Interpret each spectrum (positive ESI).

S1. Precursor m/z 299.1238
strong (>30%): 74.0970 [C4H12N+] 107.0860 [C8H11+] 110.0603 [C6H8NO+] 124.0763 [C7H10NO+] 166.0853 180.0650 [C9H10NO3+] 190.0864 [C11H12NO2+] 192.1023 [C11H14NO2+] 208.0966 [C11H14NO3+] 236.0916 [C12H14NO4+] 253.1193 [C12H17N2O4+] 254.1011 263.1038 [C13H15N2O4+] 264.0860 281.1135 [C13H17N2O5+] 281.1485 282.0975 [C13H16NO6+] 283.0314 299.1247 [precursor]
medium (5-30%): 93.0700 [C7H9+] 109.0648 [C7H9O+] 126.0546 [C6H8NO2+] 152.0705 [C8H10NO2+] 154.0861 [C8H12NO2+] 159.0808 [C11H11O+] 161.0602 [C10H9O2+] 235.1093 239.1018
Assignment: Likely formula C13H18N2O6 ([M+H]+, ion C13H19N2O6+). This scan alone may not settle the call. RT = 1.5 min

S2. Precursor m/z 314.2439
strong (>30%): 74.0971 [C4H12N+] 96.0812 [C6H10N+] 223.1445 241.1547 [C12H21N2O3+]
medium (5-30%): 60.0564 85.0653 [C5H9O+] 97.0651 [C6H9O+] 98.0605 [C5H8NO+] 126.0552 [C6H8NO2+] 137.0596 [C8H9O2+] 138.0542 140.0701 [C7H10NO2+] 145.0657 [C10H9O+] 164.0698 178.0865 204.0645 218.8677 220.7581 222.0784 232.0616 250.0686 278.0642 278.1027 278.1388 296.0778 296.1120 303.3332 308.8997
Assignment: Likely formula C16H31N3O3 ([M+H]+, ion C16H32N3O3+). This scan alone may not settle the call. RT = 1.4 min

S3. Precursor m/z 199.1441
strong (>30%): 74.0970 [C4H12N+] 199.1439 [precursor]
medium (5-30%): 100.0761 [C5H10NO+] 167.0899 181.1333 [C10H17N2O+]
weak (<5%): 72.0448 [C3H6NO+] 83.0857 [C6H11+] 111.0442 [C6H7O2+] 139.0383 152.0656 153.1380 [C9H17N2+] 181.0973
Assignment: Best ion formula, uncertain: C10H19N2O2+. RT = 1.3 min

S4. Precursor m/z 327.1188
strong (>30%): 74.0972 [C4H12N+] 98.9842 175.0751 [C11H11O2+] 176.0703 [C10H10NO2+] 178.0857 220.0956 222.0318 246.0776 [C13H12NO4+] 263.1002 264.0872 [C13H14NO5+] 281.1124 291.0956 309.1053 309.1448 310.0910 327.1168 [precursor]
medium (5-30%): 110.0598 [C6H8NO+] 121.0648 [C8H9O+] 123.0797 124.0760 [C7H10NO+] 147.0802 [C10H11O+] 149.0598 [C9H9O2+] 190.0842 236.0906 245.0801 267.0962 282.0969 292.1161
Assignment: Best ion formula, uncertain: C14H19N2O7+. This scan alone may not settle the call. RT = 1.4 min.
Candidates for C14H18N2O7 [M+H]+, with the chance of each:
  Humilixanthin, O=C(O)C1=CC(=CC=NC(CCCO)C(=O)O)CC(C(=O)O)N1, p=0.21
  other, p=0.79

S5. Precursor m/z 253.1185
strong (>30%): 235.1096 253.1180 [precursor]
medium (5-30%): 119.0851 [C9H11+] 124.0755 [C7H10NO+] 139.0387 [C7H7O3+] 145.0644 [C10H9O+] 153.1013 163.1231 [C10H15N2+] 164.0703 [C9H10NO2+] 180.1016 [C10H14NO2+] 191.1169 193.0622 [C9H9N2O3+] 193.0977 [C10H13N2O2+] 203.0814 [C11H11N2O2+] 207.1127 [C11H15N2O2+] 208.0962 221.0918 [C11H13N2O3+] 221.1280 235.0710 235.1439 236.0907
weak (<5%): 121.0641 [C8H9O+] 133.0646 [C9H9O+] 138.0912 [C8H12NO+] 147.0806 [C10H11O+] 164.1068 [C10H14NO+] 175.0873 [C10H11N2O+] 197.1153
Assignment: Likely formula C12H16N2O4 ([M+H]+, ion C12H17N2O4+). RT = 1.5 min

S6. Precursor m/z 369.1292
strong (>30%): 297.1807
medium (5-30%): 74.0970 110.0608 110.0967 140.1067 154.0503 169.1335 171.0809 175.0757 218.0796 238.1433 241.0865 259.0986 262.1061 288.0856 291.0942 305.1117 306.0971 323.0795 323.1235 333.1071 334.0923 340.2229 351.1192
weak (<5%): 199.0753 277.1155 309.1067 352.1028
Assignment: Best ion formula, uncertain: C16H21N2O8+. This ion alone may not settle the call. RT = 1.4 min

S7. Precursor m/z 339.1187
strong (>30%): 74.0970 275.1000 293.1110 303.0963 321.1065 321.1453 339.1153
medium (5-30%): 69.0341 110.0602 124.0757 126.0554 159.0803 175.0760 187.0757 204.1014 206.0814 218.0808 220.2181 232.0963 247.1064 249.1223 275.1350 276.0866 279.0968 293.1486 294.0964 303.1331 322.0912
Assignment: By mass alone: 126.0554 C6H8NO2+, 124.0757 C7H10NO+, 110.0602 C6H8NO+, 74.0970 C4H12N+, 69.0341 C4H5O+. No formula scored well. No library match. RT = 1.4 min

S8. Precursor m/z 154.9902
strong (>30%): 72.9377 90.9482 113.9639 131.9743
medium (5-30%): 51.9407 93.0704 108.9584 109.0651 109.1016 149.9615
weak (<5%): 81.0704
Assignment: Reads as inorganic or metal-containing ion. RT = 1.5 min

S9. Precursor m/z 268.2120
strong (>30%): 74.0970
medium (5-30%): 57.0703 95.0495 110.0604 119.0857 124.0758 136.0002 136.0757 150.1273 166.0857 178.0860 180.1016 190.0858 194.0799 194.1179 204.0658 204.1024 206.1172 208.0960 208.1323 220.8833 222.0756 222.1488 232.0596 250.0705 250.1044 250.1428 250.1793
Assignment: By mass alone: 74.0970 C4H12N+, 57.0703 C4H9+. No formula scored well. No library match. RT = 1.4 min

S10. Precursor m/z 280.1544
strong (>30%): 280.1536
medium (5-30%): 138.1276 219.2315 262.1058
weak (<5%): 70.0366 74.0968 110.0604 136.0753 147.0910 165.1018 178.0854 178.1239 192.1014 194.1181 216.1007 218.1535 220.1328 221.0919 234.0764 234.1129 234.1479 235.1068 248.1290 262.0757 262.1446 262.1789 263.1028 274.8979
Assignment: Best ion formula, uncertain: C15H22NO4+. RT = 1.3 min

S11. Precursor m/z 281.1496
strong (>30%): 281.1500 [precursor]
medium (5-30%): 193.1337 [C11H17N2O+] 235.1077 [C12H15N2O3+] 245.1281 [C14H17N2O2+] 263.1032 263.1388 [C14H19N2O3+]
weak (<5%): 110.0604 [C6H8NO+] 124.0760 [C7H10NO+] 135.0802 [C9H11O+] 147.0803 [C10H11O+] 161.0588 176.1072 [C11H14NO+] 179.1186 [C10H15N2O+] 190.0860 [C11H12NO2+] 192.1012 207.1130 [C11H15N2O2+] 217.1325 218.0809 [C12H12NO3+] 219.1131 [C12H15N2O2+] 219.1491 [C13H19N2O+] 219.7666 221.0933 [C11H13N2O3+] 222.0774 [C11H12NO4+] 235.1454 [C13H19N2O2+] 236.0907 237.1233 [C12H17N2O3+] 264.0867 266.9986
Assignment: The ion is C14H21N2O4+. This scan alone may not settle the call. RT = 1.4 min

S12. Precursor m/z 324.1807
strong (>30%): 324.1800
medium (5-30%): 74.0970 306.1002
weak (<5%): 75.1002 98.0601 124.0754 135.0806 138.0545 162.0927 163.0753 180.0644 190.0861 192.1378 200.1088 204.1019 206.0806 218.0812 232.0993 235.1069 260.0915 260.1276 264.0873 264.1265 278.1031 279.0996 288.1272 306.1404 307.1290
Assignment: Best ion formula, uncertain: C17H26NO5+. This ion alone may not settle the call. RT = 1.4 min

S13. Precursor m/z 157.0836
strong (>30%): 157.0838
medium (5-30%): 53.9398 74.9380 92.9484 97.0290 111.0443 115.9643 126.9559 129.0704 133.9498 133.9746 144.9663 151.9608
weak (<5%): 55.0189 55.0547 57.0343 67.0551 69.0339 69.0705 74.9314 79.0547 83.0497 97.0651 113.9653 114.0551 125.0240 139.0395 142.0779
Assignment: By mass alone: 114.0551 C5H8NO2+, 111.0443 C6H7O2+, 97.0290 C5H5O2+, 83.0497 C5H7O+. No formula scored well. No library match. RT = 1.5 min

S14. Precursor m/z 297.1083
strong (>30%): 124.0757 [C7H10NO+] 162.0915 [C10H12NO+] 206.0810 [C11H12NO3+] 208.0962 251.1013 251.1378 261.1228 279.0977 [C13H15N2O5+] 279.1337 297.1078 [precursor]
medium (5-30%): 74.0970 [C4H12N+] 110.0604 [C6H8NO+] 129.0662 [C5H9N2O2+] 135.0808 [C9H11O+] 147.0807 [C10H11O+] 151.0744 151.0868 [C8H11N2O+] 163.0748 178.0858 [C10H12NO2+] 190.0863 [C11H12NO2+] 192.0659 [C10H10NO3+] 233.0905 233.1268 234.0765 [C12H12NO4+] 235.1427 265.1178 279.1689 280.1171
Assignment: Likely formula C13H16N2O6 ([M+H]+, ion C13H17N2O6+). RT = 1.5 min

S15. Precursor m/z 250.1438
strong (>30%): 250.1435 [precursor]
medium (5-30%): 126.0552 [C6H8NO2+] 200.0706 232.0950 232.1326
weak (<5%): 58.0654 [C3H8N+] 84.0448 [C4H6NO+] 98.0604 [C5H8NO+] 124.0759 [C7H10NO+] 135.0914 136.0751 [C8H10NO+] 138.0549 [C7H8NO2+] 140.0706 [C7H10NO2+] 141.0540 158.0812 [C7H12NO3+] 162.0907 176.1069 [C11H14NO+] 182.0814 [C9H12NO3+] 188.1074 [C12H14NO+] 190.0861 [C11H12NO2+] 190.1226 [C12H16NO+] 200.0916 204.0667 204.1020 [C12H14NO2+] 204.1380 [C13H18NO+] 206.1175 [C12H16NO2+] 218.0801 222.2470
Assignment: The ion is C14H20NO3+. RT = 1.3 min

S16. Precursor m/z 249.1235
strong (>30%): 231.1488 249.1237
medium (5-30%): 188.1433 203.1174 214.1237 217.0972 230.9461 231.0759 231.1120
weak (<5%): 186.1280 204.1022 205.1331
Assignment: Best ion formula, uncertain: C13H17N2O3+. RT = 1.5 min

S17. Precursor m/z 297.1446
strong (>30%): 279.1343 [C14H19N2O4+] 297.1448 [precursor]
medium (5-30%): 70.0656 [C4H8N+] 74.0969 [C4H12N+] 110.0601 [C6H8NO+] 119.0856 [C9H11+] 124.0756 [C7H10NO+] 145.0648 [C10H9O+] 162.0912 [C10H12NO+] 163.0750 [C10H11O2+] 187.0736 190.0863 [C11H12NO2+] 206.0805 208.0966 [C11H14NO3+] 217.1046 223.1084 [C11H15N2O3+] 233.0917 [C12H13N2O3+] 233.1285 [C13H17N2O2+] 234.0770 [C12H12NO4+] 234.1115 235.1433 237.0863 251.1018 251.1386 261.0901 261.1228 279.0972 280.0819
Assignment: Best ion formula, uncertain: C14H21N2O5+. RT = 1.5 min

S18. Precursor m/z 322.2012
strong (>30%): 322.2007 [precursor]
medium (5-30%): 74.0968 [C4H12N+]
weak (<5%): 69.0345 [C4H5O+] 103.1342 105.0701 [C8H9+] 110.0601 [C6H8NO+] 122.0967 [C8H12N+] 123.1045 124.0758 [C7H10NO+] 135.0441 [C8H7O2+] 140.1062 145.1020 [C11H13+] 152.0705 [C8H10NO2+] 161.0967 [C11H13O+] 162.0902 172.0759 [C11H10NO+] 174.0910 [C11H12NO+] 178.2269 192.1748 [C13H22N+] 216.1028 244.0964 277.1187 299.0620 304.0825 304.1249 304.1912 [C18H26NO3+] 305.1111
Assignment: Likely formula C18H27NO4 ([M+H]+, ion C18H28NO4+). RT = 1.4 min

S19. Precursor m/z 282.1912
strong (>30%): 74.0970
medium (5-30%): 57.0706 [C4H9+] 218.8400 222.1484 236.1283 246.1312 264.0872 264.1248 264.1591
weak (<5%): 178.0859 194.1167 208.1328
Assignment: Best ion formula, uncertain: C12H28NO6+. The call may need more than this one scan. RT = 1.4 min

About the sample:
Source given for the study: environmental samples
MS platform: Q Exactive
Study design: Marine dissolved organic matter was solid-phase extracted (PPL) from seawater samples collected during the EXPORTS field campaign, including CTD casts and shipboard incubation experiments.
Material: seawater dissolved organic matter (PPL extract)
Method: LC-MS/MS positive mode, Q Exactive
Setting: shipboard incubation experiment
Title: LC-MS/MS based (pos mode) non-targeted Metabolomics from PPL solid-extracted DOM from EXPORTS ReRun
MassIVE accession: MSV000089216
